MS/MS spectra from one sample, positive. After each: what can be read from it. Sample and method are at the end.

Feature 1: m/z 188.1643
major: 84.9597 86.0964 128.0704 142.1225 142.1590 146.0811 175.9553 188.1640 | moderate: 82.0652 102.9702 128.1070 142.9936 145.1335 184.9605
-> Ion C10H22NO2+, likely [M+H]+ of C10H21NO2; structure open. Some main peaks are unassigned, so the spectrum may be mixed. Elutes at 2.5 min.

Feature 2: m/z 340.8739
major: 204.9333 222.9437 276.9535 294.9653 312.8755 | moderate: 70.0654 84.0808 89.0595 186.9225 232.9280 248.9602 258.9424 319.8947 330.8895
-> Likely inorganic or metal-containing ion. Elutes at 3.4 min.

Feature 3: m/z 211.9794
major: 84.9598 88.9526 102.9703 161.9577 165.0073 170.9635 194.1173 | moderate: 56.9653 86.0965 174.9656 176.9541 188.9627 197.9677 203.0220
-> Unknown. Elutes at 4.0 min.

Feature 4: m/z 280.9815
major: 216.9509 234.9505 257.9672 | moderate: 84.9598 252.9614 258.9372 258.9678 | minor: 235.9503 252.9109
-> Likely inorganic or metal-containing ion. Elutes at 4.5 min.

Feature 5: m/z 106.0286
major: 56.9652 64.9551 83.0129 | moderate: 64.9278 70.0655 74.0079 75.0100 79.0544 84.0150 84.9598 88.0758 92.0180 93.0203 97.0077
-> No confident match or formula. Elutes at 5.0 min.

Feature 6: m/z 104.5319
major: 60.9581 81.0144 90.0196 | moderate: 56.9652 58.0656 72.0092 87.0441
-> No confident match or formula. Elutes at 5.2 min.

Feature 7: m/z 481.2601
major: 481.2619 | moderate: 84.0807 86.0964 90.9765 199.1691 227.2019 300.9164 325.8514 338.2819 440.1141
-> By mass alone: 86.0964 C5H12N+, 84.0807 C5H10N+. Often a marker: 86.0964 (leucine or isoleucine immonium), 84.0807 (lysine or pipecolate immonium); isomers are possible. Elutes at 6.2 min.

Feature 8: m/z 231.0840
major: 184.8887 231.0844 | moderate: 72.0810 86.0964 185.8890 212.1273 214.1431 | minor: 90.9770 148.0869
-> By mass alone: 72.0810 C4H10N+. Elutes at 8.4 min.

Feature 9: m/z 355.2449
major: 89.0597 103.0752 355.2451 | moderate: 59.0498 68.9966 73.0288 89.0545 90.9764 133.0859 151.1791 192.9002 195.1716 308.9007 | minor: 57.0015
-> By mass alone: 133.0859 C6H13O3+, 89.0597 C4H9O2+, 73.0288 C3H5O2+, 59.0498 C3H7O+. Often a marker: 133.0859 (polyethylene glycol unit), 89.0597 (polyethylene glycol unit); isomers are possible. Elutes at 8.7 min.

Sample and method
Acquired on: Q Exactive
Study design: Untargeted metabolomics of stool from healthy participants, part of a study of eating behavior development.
Run type: blank
Method: C18 RP-UHPLC, Q Exactive, positive mode
Data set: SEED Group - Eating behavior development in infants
Keywords: Metabolomics
